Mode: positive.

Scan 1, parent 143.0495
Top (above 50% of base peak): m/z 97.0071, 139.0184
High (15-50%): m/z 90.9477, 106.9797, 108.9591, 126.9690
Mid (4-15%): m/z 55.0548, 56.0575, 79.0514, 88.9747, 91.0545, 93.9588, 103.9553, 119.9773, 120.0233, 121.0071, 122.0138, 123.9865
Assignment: Neutral losses: C2H6O to 97.0071. No formula scored well. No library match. It comes off at 8.4 min.

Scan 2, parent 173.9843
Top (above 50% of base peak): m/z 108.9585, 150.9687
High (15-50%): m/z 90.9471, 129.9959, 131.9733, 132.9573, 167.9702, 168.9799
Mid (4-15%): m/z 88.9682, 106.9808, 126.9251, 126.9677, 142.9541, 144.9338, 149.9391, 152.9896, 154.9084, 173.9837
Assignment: Reads as inorganic or metal-containing ion. (p = 0.80). It comes off at 8.5 min.

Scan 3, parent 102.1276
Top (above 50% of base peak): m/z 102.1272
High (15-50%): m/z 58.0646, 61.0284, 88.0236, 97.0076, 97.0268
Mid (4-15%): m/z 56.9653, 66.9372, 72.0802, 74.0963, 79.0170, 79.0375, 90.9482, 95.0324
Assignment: Tentative composition C6H16N+. Much of the strong signal is not assigned to this ion. It comes off at 8.5 min.

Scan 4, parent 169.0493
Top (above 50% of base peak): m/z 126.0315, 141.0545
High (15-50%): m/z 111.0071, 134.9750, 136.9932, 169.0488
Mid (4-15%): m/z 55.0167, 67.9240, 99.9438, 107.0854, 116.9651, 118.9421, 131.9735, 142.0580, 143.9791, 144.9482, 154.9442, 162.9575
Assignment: Ion C8H9O4+, likely [M+H]+ of C8H8O4; structure open. (p = 0.71). It comes off at 8.5 min.
Peak assignments: 111.0071 C5H3O3+ (loss of C3H6O); 126.0315 C6H6O3+•; 141.0545 C7H9O3+ (loss of CO); 169.0488 C8H9O4+ precursor

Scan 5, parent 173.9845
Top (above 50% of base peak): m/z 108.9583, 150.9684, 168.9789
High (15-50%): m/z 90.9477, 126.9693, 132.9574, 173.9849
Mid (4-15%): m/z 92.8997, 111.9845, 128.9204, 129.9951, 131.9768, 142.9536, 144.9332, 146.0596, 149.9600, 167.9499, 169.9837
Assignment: Reads as inorganic or metal-containing ion. (p = 0.80). It comes off at 8.5 min.

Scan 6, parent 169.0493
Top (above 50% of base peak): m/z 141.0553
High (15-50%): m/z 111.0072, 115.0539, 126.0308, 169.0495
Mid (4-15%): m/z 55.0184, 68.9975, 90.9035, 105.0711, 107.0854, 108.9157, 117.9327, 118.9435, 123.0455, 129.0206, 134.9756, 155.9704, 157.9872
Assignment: Tentative composition C8H9O4+. (p = 0.80). It comes off at 8.5 min.
Peak assignments: 55.0184 C3H3O+; 68.9975 C3HO2+; 111.0072 C5H3O3+ (loss of C3H6O); 126.0308 C6H6O3+•; 141.0553 C7H9O3+ (loss of CO); 169.0495 C8H9O4+ precursor

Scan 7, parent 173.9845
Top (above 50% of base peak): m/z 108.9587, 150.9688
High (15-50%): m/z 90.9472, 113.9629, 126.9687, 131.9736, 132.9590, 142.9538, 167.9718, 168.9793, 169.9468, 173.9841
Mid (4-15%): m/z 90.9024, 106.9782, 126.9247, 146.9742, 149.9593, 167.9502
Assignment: Reads as inorganic or metal-containing ion. (p = 0.80). It comes off at 8.5 min.

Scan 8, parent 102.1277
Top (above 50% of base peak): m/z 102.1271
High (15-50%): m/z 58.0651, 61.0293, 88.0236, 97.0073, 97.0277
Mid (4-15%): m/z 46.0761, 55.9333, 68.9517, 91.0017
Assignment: Tentative composition C6H16N+. It comes off at 8.5 min.

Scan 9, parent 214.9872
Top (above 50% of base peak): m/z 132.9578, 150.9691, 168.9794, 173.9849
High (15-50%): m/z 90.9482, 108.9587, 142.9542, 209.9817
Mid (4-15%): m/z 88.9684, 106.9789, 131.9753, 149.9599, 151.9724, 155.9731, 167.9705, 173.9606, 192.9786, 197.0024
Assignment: Reads as inorganic or metal-containing ion. (p = 0.80). It comes off at 8.5 min.

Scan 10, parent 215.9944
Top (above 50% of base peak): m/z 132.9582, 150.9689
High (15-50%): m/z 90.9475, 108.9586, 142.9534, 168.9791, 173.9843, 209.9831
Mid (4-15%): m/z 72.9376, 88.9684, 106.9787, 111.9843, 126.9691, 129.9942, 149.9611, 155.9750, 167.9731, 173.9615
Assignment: Reads as inorganic or metal-containing ion. (p = 0.80). It comes off at 8.5 min.

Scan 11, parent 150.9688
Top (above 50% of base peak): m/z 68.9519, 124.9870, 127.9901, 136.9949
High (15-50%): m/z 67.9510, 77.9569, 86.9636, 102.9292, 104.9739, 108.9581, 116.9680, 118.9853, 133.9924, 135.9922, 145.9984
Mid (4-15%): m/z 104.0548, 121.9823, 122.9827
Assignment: Reads as inorganic or metal-containing ion. (p = 0.80). It comes off at 8.5 min.

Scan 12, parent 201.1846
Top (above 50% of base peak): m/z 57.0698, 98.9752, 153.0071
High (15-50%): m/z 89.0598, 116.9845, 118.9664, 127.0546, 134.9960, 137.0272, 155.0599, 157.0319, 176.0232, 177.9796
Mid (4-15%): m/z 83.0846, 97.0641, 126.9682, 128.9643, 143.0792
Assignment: Small ions: 89.0598 C4H9O2+, 57.0698 C4H9+. Often a marker: 89.0598 (polyethylene glycol unit); isomers are possible. No formula scored well. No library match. It comes off at 8.5 min.

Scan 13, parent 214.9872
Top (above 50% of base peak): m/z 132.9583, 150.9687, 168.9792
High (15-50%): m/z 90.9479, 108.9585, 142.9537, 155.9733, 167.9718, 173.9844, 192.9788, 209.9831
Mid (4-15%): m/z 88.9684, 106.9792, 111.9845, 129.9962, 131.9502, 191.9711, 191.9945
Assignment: Reads as inorganic or metal-containing ion. (p = 0.80). It comes off at 8.5 min.

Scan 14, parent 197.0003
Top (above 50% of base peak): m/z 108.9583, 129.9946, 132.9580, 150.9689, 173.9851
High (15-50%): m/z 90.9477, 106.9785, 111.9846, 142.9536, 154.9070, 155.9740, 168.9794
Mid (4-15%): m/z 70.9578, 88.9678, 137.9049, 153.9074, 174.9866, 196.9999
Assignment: Reads as inorganic or metal-containing ion. (p = 0.80). It comes off at 8.5 min.

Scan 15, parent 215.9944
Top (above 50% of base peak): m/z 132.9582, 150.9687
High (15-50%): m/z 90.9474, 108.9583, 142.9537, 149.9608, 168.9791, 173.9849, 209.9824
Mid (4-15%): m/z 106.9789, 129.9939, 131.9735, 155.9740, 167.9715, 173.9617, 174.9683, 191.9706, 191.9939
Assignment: Reads as inorganic or metal-containing ion. (p = 0.80). It comes off at 8.5 min.

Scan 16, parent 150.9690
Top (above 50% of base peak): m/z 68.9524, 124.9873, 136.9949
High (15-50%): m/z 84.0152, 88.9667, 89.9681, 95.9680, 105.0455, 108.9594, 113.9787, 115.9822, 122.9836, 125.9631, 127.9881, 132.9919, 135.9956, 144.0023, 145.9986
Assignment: Reads as inorganic or metal-containing ion. A better scan would help confirm this. (p = 0.78). It comes off at 8.6 min.

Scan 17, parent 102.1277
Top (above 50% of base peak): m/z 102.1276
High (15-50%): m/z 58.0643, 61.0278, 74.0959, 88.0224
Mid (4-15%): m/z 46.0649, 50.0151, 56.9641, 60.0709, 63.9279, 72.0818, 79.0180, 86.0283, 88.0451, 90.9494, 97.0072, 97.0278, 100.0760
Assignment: Tentative composition C6H16N+. It comes off at 8.6 min.

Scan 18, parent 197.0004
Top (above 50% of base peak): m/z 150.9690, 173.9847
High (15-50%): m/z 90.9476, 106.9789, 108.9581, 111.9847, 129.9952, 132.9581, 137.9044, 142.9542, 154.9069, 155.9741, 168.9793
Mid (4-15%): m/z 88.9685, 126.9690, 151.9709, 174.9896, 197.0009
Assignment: Reads as inorganic or metal-containing ion. (p = 0.80). It comes off at 8.6 min.

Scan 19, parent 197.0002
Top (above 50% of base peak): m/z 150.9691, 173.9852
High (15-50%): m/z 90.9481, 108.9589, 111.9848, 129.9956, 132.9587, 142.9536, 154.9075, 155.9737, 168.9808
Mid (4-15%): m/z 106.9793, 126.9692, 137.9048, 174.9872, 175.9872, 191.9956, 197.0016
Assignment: Reads as inorganic or metal-containing ion. (p = 0.80). It comes off at 8.6 min.

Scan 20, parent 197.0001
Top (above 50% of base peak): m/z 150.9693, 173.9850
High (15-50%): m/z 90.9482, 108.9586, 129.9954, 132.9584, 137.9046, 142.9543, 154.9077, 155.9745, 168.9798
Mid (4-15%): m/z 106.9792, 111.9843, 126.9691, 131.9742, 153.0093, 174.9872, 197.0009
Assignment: Reads as inorganic or metal-containing ion. (p = 0.80). It comes off at 8.6 min.

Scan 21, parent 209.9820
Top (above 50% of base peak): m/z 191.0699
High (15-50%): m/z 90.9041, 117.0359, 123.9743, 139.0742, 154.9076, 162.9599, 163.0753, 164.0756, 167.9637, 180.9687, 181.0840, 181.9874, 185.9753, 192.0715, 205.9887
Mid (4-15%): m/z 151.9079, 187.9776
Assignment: Neutral losses: CO to 181.9874. No formula scored well. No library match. It comes off at 8.6 min.

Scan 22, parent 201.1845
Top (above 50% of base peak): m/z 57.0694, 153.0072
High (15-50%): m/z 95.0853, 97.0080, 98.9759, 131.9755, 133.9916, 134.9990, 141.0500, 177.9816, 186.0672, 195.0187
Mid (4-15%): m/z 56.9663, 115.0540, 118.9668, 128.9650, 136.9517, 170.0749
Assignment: Tentative composition C12H25O2+. Much of the strong signal is not assigned to this ion. It comes off at 8.7 min.

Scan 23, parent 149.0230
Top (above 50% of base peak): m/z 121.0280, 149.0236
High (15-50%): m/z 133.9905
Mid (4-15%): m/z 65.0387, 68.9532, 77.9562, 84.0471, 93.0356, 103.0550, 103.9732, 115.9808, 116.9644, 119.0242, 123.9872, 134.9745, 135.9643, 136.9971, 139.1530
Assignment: Composition C8H5O3+; not identified further. It comes off at 8.7 min.

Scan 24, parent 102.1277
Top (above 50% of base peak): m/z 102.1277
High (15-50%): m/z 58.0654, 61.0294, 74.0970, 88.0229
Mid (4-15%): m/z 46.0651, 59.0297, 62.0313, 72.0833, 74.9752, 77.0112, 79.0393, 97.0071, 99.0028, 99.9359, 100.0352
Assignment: Tentative composition C6H16N+. A better scan would help confirm this. It comes off at 8.7 min.

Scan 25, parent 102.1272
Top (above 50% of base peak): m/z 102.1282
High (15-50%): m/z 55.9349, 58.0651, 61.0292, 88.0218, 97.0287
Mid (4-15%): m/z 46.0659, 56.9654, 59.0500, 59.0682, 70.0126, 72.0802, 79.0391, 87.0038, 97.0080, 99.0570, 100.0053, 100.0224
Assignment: Ion C6H16N+, likely [M+H]+ of C6H15N; structure open. Much of the strong signal is not assigned to this ion. It comes off at 8.7 min.

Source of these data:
Organism: Stereospermum acuminatissimum
Study design: Dereplication of iridoid-type compounds in an extract of Stereospermum acuminatissimum using GNPS molecular networking.
Study: extraction of irridoids from stereospermum genus.
Keywords: iridoids
Accession: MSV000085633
